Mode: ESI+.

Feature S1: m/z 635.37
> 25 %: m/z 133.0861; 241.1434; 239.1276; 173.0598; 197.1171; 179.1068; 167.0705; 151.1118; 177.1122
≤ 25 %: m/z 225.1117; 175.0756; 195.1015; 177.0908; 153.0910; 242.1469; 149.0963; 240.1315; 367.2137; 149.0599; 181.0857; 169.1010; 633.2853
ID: No annotation. RT = 868 s

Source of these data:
Source: Theonella swinhoei
Instrument: Q Exactive
Material: whole sponge
Strain: yellow chemotype
Data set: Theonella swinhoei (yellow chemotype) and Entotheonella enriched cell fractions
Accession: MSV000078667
